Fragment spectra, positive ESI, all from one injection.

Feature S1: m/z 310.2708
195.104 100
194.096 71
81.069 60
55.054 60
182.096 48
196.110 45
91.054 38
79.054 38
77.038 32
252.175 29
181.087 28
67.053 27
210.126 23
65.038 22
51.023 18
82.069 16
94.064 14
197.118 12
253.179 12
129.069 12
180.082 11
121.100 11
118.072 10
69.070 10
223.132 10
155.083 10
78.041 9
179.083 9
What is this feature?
Tentative composition C17H37NNaO2+. This ion alone may not settle the call. Some main peaks are unassigned, so the spectrum may be mixed. Retention time: 56 s.

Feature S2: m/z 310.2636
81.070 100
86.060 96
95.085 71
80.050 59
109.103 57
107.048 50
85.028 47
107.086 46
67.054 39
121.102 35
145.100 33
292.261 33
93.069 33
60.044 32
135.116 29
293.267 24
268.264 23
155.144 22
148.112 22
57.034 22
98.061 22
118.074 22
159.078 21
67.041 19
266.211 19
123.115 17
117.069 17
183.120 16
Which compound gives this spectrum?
Fragments with one fitting formula: 107.086 C8H11+, 95.085 C7H11+, 93.069 C7H9+, 86.060 C4H8NO+, 85.028 C4H5O2+, 81.070 C6H9+, 67.054 C5H7+, 60.044 C2H6NO+, 57.034 C3H5O+. Retention time: 57 s.

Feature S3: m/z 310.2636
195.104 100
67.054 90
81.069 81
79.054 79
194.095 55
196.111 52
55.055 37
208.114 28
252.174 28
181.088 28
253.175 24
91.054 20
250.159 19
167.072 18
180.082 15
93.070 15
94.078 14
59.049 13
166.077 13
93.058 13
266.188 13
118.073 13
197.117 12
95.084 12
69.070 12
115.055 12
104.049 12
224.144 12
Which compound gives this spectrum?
Fragments with one fitting formula: 104.049 C7H6N+, 93.070 C7H9+, 91.054 C7H7+, 81.069 C6H9+, 79.054 C6H7+, 69.070 C5H9+, 67.054 C5H7+, 59.049 C3H7O+, 55.055 C4H7+. Often a marker: 91.054 (benzyl or tropylium); isomers are possible. Retention time: 57 s.

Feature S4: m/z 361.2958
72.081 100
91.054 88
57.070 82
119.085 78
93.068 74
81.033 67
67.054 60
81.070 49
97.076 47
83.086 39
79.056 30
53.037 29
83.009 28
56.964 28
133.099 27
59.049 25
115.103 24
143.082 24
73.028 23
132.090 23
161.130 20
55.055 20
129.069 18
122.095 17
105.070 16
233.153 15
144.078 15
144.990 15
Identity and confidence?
Fragments with one fitting formula: 119.085 C9H11+, 105.070 C8H9+, 97.076 C5H9N2+, 91.054 C7H7+, 83.086 C6H11+, 81.070 C6H9+, 73.028 C3H5O2+, 72.081 C4H10N+, 67.054 C5H7+, 59.049 C3H7O+, 57.070 C4H9+, 55.055 C4H7+. Often a marker: 91.054 (benzyl or tropylium); isomers are possible. Retention time: 57 s.

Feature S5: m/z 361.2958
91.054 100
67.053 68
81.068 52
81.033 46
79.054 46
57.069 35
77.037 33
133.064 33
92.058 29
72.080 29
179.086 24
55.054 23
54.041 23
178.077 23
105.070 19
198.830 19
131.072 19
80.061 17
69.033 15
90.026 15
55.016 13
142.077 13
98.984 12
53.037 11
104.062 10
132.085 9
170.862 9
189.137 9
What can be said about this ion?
Fragments with one fitting formula: 105.070 C8H9+, 91.054 C7H7+, 79.054 C6H7+, 72.080 C4H10N+, 55.054 C4H7+. Often a marker: 91.054 (benzyl or tropylium); isomers are possible. Retention time: 57 s.

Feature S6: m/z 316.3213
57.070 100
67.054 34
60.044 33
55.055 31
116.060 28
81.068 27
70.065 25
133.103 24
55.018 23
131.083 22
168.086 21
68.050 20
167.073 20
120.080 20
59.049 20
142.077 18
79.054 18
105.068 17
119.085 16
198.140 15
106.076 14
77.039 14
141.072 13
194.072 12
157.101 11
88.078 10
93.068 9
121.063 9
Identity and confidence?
Tentative composition C19H42NO2+. Retention time: 59 s.
Structure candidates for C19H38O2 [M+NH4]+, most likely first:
  Methyl stearate, CCCCCCCCCCCCCCCCCC(=O)OC, p=0.15
  not listed, p=0.85
Assigned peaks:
  79.054 C6H7+
  70.065 C4H8N+
  68.050 C4H6N+
  67.054 C5H7+
  60.044 C2H6NO+
  59.049 C3H7O+
  57.070 C4H9+
  55.055 C4H7+
  55.018 C3H3O+

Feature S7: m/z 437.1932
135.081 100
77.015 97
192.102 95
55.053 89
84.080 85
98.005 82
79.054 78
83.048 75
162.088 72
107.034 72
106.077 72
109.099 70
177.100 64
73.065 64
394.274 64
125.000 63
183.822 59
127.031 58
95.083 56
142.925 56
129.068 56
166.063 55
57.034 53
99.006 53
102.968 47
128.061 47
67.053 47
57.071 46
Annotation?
Fragments with one fitting formula: 135.081 C9H11O+, 107.034 C3H7O4+, 84.080 C5H10N+, 79.054 C6H7+, 73.065 C4H9O+, 57.034 C3H5O+. Often a marker: 84.080 (lysine or pipecolate immonium); isomers are possible. Retention time: 60 s.

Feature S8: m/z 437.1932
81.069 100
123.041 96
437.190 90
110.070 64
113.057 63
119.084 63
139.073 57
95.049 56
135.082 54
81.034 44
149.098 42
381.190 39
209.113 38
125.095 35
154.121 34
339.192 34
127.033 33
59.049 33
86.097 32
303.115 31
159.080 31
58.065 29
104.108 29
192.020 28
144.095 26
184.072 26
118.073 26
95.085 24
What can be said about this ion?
Fragments with one fitting formula: 95.085 C7H11+, 95.049 C6H7O+, 86.097 C5H12N+, 81.069 C6H9+, 59.049 C3H7O+, 58.065 C3H8N+. Retention time: 61 s.

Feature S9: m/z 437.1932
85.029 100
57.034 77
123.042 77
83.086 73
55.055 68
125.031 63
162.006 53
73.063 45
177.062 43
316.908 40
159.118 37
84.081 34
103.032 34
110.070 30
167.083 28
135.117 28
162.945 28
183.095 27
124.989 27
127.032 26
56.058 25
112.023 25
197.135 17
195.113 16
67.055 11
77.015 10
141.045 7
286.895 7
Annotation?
Fragments with one fitting formula: 141.045 C9H5N2+, 135.117 C10H15+, 85.029 C4H5O2+, 84.081 C5H10N+, 83.086 C6H11+, 67.055 C5H7+, 55.055 C4H7+. Often a marker: 84.081 (lysine or pipecolate immonium); isomers are possible. Retention time: 61 s.

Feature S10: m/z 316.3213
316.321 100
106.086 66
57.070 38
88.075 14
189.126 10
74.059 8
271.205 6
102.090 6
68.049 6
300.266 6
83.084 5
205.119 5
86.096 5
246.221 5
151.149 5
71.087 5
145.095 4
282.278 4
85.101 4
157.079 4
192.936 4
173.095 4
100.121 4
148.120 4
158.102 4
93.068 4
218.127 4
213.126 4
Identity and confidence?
Tentative composition C19H42NO2+. Retention time: 61 s.
Structure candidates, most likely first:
  FA 19:0, CCCCCCCCCCCCCCCCCCC(=O)O as [M+NH4]+, p=0.25
  Methyl stearate, CCCCCCCCCCCCCCCCCC(=O)OC as [M+NH4]+, p=0.19
  2-[2-hydroxyethyl(pentadecyl)amino]ethanol, CCCCCCCCCCCCCCCN(CCO)CCO as [M+H]+, p=0.07
  not listed, p=0.49
Assigned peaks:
  316.321 C19H42NO2+ precursor
  282.278 C18H36NO+ loss of CH6O
  106.086 C4H12NO2+
  88.075 C4H10NO+
  86.096 C5H12N+
  85.101 C6H13+
  74.059 C3H8NO+
  68.049 C4H6N+
  57.070 C4H9+

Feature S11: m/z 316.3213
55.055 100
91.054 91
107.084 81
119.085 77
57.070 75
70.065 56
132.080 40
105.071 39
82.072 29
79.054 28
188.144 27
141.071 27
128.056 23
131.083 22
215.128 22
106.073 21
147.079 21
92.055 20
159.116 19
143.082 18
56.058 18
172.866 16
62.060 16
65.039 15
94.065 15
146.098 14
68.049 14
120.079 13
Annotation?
Tentative composition C19H42NO2+. Retention time: 61 s.

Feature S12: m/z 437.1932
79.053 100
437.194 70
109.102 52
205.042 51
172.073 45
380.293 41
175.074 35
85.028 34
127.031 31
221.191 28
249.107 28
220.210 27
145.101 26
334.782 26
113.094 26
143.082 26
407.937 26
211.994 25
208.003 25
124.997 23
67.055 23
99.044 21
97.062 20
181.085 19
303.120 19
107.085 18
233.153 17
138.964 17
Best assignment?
Tentatively Eplerenone, COC(=O)C1CC2=CC(=O)CCC2(C)C23OC2CC2(C)C(CCC24CCC(=O)O4)C13 (C24H30O6, [M+Na]+). A better scan would help confirm this. Retention time: 62 s.
Structure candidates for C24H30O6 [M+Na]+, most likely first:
  Eplerenone, COC(=O)C1CC2=CC(=O)CCC2(C)C23OC2CC2(C)C(CCC24CCC(=O)O4)C13, p=0.52
  not listed, p=0.48
Assigned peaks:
  437.194 C24H30NaO6+ precursor
  303.120 C15H20NaO5+
  233.153 C15H21O2+
  221.191 C15H25O+
  181.085 C10H13O3+
  175.074 C11H11O2+
  145.101 C11H13+
  138.964 C3NaO5+
  109.102 C8H13+
  107.085 C8H11+
  99.044 C5H7O2+
  97.062 C4H10NaO+
  85.028 C4H5O2+
  79.053 C6H7+
  67.055 C5H7+

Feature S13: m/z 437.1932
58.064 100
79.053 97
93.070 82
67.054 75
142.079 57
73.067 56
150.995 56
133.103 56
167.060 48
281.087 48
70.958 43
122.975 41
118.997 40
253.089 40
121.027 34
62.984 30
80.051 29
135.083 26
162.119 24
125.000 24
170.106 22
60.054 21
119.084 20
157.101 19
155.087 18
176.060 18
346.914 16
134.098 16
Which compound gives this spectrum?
Tentative composition C24H30NaO6+. A better scan would help confirm this. Some main peaks are unassigned, so the spectrum may be mixed. Retention time: 62 s.

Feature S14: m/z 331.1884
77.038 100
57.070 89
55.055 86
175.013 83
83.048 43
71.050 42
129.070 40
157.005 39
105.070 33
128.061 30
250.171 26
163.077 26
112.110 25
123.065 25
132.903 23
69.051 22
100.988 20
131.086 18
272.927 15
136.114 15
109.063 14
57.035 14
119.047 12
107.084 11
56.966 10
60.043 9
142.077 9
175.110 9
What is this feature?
Tentative composition C18H28NaO4+. Retention time: 65 s.

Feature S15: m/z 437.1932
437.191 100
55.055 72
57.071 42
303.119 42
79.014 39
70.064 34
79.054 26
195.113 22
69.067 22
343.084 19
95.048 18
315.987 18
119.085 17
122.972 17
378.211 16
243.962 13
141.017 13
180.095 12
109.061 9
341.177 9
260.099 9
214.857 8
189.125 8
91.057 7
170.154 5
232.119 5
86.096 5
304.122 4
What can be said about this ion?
Fragments with one fitting formula: 119.085 C9H11+, 86.096 C5H12N+, 79.054 C6H7+, 70.064 C4H8N+, 57.071 C4H9+, 55.055 C4H7+. Often a marker: 70.064 (proline immonium); isomers are possible. Retention time: 71 s.

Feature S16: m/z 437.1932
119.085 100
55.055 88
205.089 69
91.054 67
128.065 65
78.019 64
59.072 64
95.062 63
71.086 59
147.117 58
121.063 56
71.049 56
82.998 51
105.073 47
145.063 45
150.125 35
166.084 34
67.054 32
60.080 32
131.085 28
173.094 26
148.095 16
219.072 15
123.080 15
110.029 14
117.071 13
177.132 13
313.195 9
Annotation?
Tentatively Eplerenone, COC(=O)C1CC2=CC(=O)CCC2(C)C23OC2CC2(C)C(CCC24CCC(=O)O4)C13 (C24H30O6, [M+Na]+). Retention time: 72 s.
Structure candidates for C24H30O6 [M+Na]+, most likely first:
  Eplerenone, COC(=O)C1CC2=CC(=O)CCC2(C)C23OC2CC2(C)C(CCC24CCC(=O)O4)C13, p=0.61
  not listed, p=0.39
Assigned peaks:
  173.094 C10H14NaO+
  147.117 C11H15+
  131.085 C10H11+
  123.080 C8H11O+
  119.085 C9H11+
  91.054 C7H7+
  82.998 H3O5+
  71.086 C5H11+
  71.049 C4H7O+
  67.054 C5H7+
  55.055 C4H7+

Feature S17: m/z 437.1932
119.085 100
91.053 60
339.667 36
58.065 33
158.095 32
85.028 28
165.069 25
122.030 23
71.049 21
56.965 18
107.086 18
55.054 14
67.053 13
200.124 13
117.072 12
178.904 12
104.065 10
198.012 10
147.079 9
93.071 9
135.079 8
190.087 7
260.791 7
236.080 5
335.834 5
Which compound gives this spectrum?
Tentative composition C24H30NaO6+. A better scan would help confirm this. Retention time: 73 s.

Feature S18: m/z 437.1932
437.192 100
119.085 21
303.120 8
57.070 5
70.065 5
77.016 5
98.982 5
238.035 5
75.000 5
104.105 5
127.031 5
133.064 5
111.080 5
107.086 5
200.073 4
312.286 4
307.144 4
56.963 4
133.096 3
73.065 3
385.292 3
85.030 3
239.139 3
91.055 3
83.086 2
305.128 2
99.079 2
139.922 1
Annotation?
Fragments with one fitting formula: 133.096 C5H13N2O2+, 119.085 C9H11+, 107.086 C8H11+, 91.055 C7H7+, 83.086 C6H11+, 73.065 C4H9O+, 70.065 C4H8N+, 57.070 C4H9+. Often a marker: 70.065 (proline immonium); isomers are possible. Retention time: 75 s.

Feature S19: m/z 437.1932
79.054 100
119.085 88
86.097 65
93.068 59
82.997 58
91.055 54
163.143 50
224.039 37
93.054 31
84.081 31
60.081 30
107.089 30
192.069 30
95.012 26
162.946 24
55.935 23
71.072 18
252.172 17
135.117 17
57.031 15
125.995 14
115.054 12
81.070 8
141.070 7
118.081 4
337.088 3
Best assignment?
Fragments with one fitting formula: 141.070 C11H9+, 135.117 C10H15+, 119.085 C9H11+, 115.054 C9H7+, 95.012 C5H3O2+, 93.054 C3H9O3+, 86.097 C5H12N+, 84.081 C5H10N+, 81.070 C6H9+, 79.054 C6H7+, 60.081 C3H10N+. Often a marker: 86.097 (leucine or isoleucine immonium), 84.081 (lysine or pipecolate immonium); isomers are possible. Retention time: 75 s.

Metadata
Organism: Tunicata
MS platform: 6545 Q-TOF LC/MS
Preparation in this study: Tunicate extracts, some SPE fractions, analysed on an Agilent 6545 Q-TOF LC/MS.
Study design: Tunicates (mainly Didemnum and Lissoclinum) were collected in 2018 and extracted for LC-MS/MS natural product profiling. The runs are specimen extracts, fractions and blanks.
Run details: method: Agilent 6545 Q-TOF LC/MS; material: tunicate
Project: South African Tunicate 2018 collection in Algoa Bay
